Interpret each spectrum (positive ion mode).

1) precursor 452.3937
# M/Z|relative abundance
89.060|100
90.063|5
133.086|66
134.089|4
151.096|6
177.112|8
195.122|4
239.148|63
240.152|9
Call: Likely CCCCCCCCCCCCCCOCCOCCOCCOCCOCCO or a close isomer (C24H50O6, [M+NH4]+). Class: Organooxygen compounds. Observed at 6.5 min.
Peaks:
  151.096 C6H15O4+
  195.122 C8H19O5+
  239.148 C10H23O6+
Ranked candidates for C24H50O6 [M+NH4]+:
  CCCCCCCCCCCCCCOCCOCCOCCOCCOCCO 0.75
  other 0.25

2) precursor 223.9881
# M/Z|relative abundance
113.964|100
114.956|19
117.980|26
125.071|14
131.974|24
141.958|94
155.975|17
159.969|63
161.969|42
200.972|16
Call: Likely inorganic or metal-containing ion. Observed at 6.4 min.

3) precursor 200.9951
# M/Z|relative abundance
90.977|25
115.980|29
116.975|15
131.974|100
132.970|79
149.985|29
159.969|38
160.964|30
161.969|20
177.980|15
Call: Likely inorganic or metal-containing ion. Observed at 6.8 min.

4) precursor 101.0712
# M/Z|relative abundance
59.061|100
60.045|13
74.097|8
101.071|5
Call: Likely formula C4H8N2O ([M+H]+, ion C4H9N2O+). Observed at 6.4 min.
Peaks:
  59.061 C2H7N2+ (loss of C2H2O)
  60.045 C2H6NO+ (loss of C2H3N)
  101.071 precursor
Ranked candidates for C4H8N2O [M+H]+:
  N-(1-aminoethenyl)acetamide, C=C(N)NC(C)=O 0.19
  N-(methyliminomethyl)acetamide, CN=CNC(C)=O 0.07
  other 0.74

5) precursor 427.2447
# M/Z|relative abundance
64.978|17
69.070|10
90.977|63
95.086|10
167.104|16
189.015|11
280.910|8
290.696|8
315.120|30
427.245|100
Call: Ion formula probably C24H36NaO5+. A better scan would help confirm this. Observed at 6.7 min.

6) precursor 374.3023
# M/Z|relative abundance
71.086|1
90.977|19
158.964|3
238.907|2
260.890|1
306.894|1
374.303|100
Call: Ion formula C22H41NNaO2+; adduct and structure open. This ion alone may not settle the call. Observed at 6.3 min.

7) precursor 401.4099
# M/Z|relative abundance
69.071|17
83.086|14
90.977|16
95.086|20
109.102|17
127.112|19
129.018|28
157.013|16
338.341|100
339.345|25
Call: Fragments with one fitting formula: 127.112 C8H15O+, 109.102 C8H13+, 95.086 C7H11+, 83.086 C6H11+, 69.071 C5H9+. Candidate ion formulas, none certain: C24H53N2O2+ (62% of fragment height). Observed at 6.5 min.

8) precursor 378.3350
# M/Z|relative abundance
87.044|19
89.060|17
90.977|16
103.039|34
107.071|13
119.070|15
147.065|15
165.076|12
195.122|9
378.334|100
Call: Ion formula probably C22H45NNaO2+. This ion alone may not settle the call. Observed at 6.5 min.
Peaks:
  87.044 C4H7O2+
  378.334 precursor

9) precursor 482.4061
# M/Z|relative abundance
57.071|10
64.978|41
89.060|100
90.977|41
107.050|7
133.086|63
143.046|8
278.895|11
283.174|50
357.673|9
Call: Likely formula C25H52O7 ([M+NH4]+, ion C25H56NO7+). Observed at 6.5 min.
Peaks:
  57.071 C4H9+
  107.050 C7H7O+
Ranked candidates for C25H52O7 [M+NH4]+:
  CCCCCCCCCCCCCOCCOCCOCCOCCOCCOCCO 0.23
  CCCCCCCCCCCC(C)OCCOCCOCCOCCOCCOCCO (in silico) 0.09
  other 0.68

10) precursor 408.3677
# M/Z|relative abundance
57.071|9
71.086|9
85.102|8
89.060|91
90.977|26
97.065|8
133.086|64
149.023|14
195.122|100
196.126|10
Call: Likely formula C22H46O5 ([M+NH4]+, ion C22H50NO5+). Class: Organooxygen compounds. Observed at 6.7 min.
Peaks:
  57.071 C4H9+
  71.086 C5H11+
  85.102 C6H13+
  97.065 C6H9O+
  195.122 C8H19O5+
Ranked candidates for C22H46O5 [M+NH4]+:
  2-[2-[2-(2-tetradecoxyethoxy)ethoxy]ethoxy]ethanol, CCCCCCCCCCCCCCOCCOCCOCCOCCO 0.29
  CCCCCCCCCCCCC(C)OCCOCCOCCOCCO (in silico) 0.03
  other 0.68

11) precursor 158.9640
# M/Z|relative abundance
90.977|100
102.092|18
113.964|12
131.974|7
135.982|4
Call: Likely inorganic or metal-containing ion. Observed at 6.4 min.

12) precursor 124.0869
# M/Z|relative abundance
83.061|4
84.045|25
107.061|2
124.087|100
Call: Likely formula C6H9N3 ([M+H]+, ion C6H10N3+). Observed at 6.5 min.

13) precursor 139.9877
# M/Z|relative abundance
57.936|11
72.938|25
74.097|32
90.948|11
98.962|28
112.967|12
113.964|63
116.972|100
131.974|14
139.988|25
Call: Likely inorganic or metal-containing ion. Observed at 6.4 min.

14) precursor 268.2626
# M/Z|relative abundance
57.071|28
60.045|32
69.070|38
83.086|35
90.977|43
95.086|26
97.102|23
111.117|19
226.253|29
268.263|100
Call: Ion formula C17H34NO+; adduct and structure open. Observed at 6.5 min.
Peaks:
  57.071 C4H9+
  60.045 C2H6NO+
  69.070 C5H9+
  83.086 C6H11+
  95.086 C7H11+
  97.102 C7H13+
  111.117 C8H15+
  226.253 C15H32N+ (loss of C2H2O)
  268.263 precursor

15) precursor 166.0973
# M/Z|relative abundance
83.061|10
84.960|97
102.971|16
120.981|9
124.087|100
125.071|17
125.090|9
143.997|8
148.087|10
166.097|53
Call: Likely formula C8H11N3O ([M+H]+, ion C8H12N3O+). Observed at 6.4 min.
Peaks:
  83.061 C4H7N2+ (loss of C4H5NO)
  124.087 C6H10N3+ (loss of C2H2O)
  125.071 C6H9N2O+ (loss of C2H3N)
  148.087 C8H10N3+ (loss of H2O)
  166.097 precursor

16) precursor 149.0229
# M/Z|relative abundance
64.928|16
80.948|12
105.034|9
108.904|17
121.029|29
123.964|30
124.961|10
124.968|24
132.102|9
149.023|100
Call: Neutral losses: CO to 121.029, CO2 to 105.034. Observed at 6.7 min.

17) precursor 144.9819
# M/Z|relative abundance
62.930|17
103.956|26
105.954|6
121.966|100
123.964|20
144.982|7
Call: Likely inorganic or metal-containing ion. Observed at 6.7 min.

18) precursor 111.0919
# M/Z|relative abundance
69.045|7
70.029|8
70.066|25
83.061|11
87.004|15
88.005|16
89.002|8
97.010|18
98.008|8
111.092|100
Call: Ion formula C6H11N2+; adduct and structure open. Observed at 6.8 min.

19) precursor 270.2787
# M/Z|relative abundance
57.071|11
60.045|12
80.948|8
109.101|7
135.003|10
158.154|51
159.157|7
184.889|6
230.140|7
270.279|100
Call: Likely formula C17H35NO ([M+H]+, ion C17H36NO+). Observed at 6.4 min.
Peaks:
  57.071 C4H9+
  60.045 C2H6NO+
  109.101 C8H13+
  158.154 C9H20NO+
  270.279 precursor

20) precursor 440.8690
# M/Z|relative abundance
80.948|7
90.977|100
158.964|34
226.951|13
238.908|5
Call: Likely inorganic or metal-containing ion. Observed at 6.8 min.

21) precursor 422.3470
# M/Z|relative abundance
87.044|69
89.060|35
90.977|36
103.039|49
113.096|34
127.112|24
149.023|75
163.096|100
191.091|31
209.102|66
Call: Likely formula C22H44O6 ([M+NH4]+, ion C22H48NO6+). Observed at 6.5 min.
Peaks:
  87.044 C4H7O2+
  103.039 C4H7O3+
  113.096 C7H13O+
  127.112 C8H15O+
  163.096 C7H15O4+
  191.091 C8H15O5+
  209.102 C8H17O6+

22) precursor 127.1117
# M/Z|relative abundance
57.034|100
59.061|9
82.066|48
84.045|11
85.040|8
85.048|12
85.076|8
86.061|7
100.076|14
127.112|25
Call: Likely formula C8H14O ([M+H]+, ion C8H15O+). Observed at 6.6 min.
Peaks:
  57.034 C3H5O+ (loss of C5H10)
  127.112 precursor
Ranked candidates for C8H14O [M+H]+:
  2-ethyl-2-hexenal, CCCC=C(C=O)CC 0.16
  4-methyl-2-propan-2-yl-2,3-dihydrofuran, CC1=COC(C(C)C)C1 0.06
  oct-1-en-1-one, CCCCCCC=C=O 0.06
  other 0.72

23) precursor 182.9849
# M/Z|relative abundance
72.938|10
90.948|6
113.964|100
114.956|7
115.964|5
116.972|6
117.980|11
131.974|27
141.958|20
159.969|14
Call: Likely inorganic or metal-containing ion. Observed at 6.6 min.

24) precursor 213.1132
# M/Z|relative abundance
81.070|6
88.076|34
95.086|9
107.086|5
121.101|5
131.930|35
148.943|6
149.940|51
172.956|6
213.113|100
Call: Likely inorganic or metal-containing ion. A better scan would help confirm this. Observed at 6.7 min.

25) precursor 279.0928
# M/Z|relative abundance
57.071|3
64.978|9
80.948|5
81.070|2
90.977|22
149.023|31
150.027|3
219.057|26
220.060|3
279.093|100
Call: Ion formula C18H16OP+; adduct and structure open. Observed at 6.5 min.

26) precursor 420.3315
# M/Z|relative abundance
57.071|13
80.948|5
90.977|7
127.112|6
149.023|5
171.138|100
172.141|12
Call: Likely Triethylene glycol bis(2-ethylhexanoate), CCCCC(CC)C(=O)OCCOCCOCCOC(=O)C(CC)CCCC (C22H42O6, [M+NH4]+). Observed at 6.7 min.
Peaks:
  57.071 C4H9+ (piece *CCCC)
  127.112 C8H15O+ (piece *C(=O)C(CC)CCCC)
  171.138 C10H19O2+ (piece *CCOC(=O)C(CC)CCCC)
Ranked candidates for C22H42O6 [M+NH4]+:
  Triethylene glycol bis(2-ethylhexanoate), CCCCC(CC)C(=O)OCCOCCOCCOC(=O)C(CC)CCCC 0.85
  other 0.15

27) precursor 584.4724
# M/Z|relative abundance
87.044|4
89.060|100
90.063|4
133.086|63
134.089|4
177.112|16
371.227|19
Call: [M+NH4]+ of C30H62O9; a weak lead is CCCCCCCCCCCCCCOCCOCCOCCOCCOCCOCCOCCOCCO or something close to it. Observed at 6.4 min.
Peaks:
  87.044 C4H7O2+
  89.060 C4H9O2+
  133.086 C6H13O3+
  177.112 C8H17O4+
  371.227 C16H35O9+
Ranked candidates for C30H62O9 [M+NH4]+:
  CCCCCCCCCCCCCCOCCOCCOCCOCCOCCOCCOCCOCCO 0.60
  other 0.40

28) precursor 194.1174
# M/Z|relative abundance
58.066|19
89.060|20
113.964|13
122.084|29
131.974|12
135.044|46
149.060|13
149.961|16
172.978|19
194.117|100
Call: Likely formula C11H15NO2 ([M+H]+, ion C11H16NO2+). Observed at 6.4 min.

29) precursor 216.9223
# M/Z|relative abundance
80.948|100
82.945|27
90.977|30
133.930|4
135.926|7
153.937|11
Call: Reads as salt cluster ion (C2O2ClF3Na3+). Observed at 6.8 min.

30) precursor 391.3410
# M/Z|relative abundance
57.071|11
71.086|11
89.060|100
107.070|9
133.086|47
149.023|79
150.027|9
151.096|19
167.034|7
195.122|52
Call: [M+H]+ of C22H46O5; a weak lead is 2-[2-[2-(2-tetradecoxyethoxy)ethoxy]ethoxy]ethanol, CCCCCCCCCCCCCCOCCOCCOCCOCCO or something close to it. Class: Organooxygen compounds. Observed at 6.6 min.
Peaks:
  57.071 C4H9+
  71.086 C5H11+
  107.070 C4H11O3+
  151.096 C6H15O4+
  195.122 C8H19O5+
Ranked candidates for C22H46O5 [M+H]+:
  2-[2-[2-(2-tetradecoxyethoxy)ethoxy]ethoxy]ethanol, CCCCCCCCCCCCCCOCCOCCOCCOCCO 0.65
  other 0.35

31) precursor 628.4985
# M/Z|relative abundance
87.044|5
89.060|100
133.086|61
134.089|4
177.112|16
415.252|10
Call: [M+NH4]+ of C32H66O10; a weak lead is CCCCCCCCCCCCCCOCCOCCOCCOCCOCCOCCOCCOCCOCCO or something close to it. Class: Organooxygen compounds. Observed at 6.4 min.
Peaks:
  87.044 C4H7O2+
  89.060 C4H9O2+
  133.086 C6H13O3+
  177.112 C8H17O4+
Ranked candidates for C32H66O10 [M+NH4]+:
  CCCCCCCCCCCCCCOCCOCCOCCOCCOCCOCCOCCOCCOCCO 0.65
  other 0.35

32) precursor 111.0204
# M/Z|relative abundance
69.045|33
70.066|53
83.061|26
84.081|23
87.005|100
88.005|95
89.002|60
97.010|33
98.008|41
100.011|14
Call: No annotation. Observed at 6.5 min.

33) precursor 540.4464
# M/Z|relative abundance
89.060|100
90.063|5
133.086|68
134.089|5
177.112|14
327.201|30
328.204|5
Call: [M+NH4]+ of C28H58O8; a weak lead is CCCCCCCCCCCCCCOCCOCCOCCOCCOCCOCCOCCO or something close to it. Class: Organooxygen compounds. Observed at 6.5 min.
Peaks:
  327.201 C14H31O8+
Ranked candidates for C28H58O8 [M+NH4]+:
  CCCCCCCCCCCCCCOCCOCCOCCOCCOCCOCCOCCO 0.60
  other 0.40

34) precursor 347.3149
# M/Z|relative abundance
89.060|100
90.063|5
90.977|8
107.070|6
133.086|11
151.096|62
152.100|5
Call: Likely 2-[2-(2-tetradecoxyethoxy)ethoxy]ethanol, CCCCCCCCCCCCCCOCCOCCOCCO or a close isomer (C20H42O4, [M+H]+). Class: Organooxygen compounds. Observed at 6.6 min.
Peaks:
  107.070 C4H11O3+
  151.096 C6H15O4+
Ranked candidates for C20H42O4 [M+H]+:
  2-[2-(2-tetradecoxyethoxy)ethoxy]ethanol, CCCCCCCCCCCCCCOCCOCCOCCO 0.74
  other 0.26

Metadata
Mass spectrometer: Q Exactive
Sample metadata: run type: blank
Title: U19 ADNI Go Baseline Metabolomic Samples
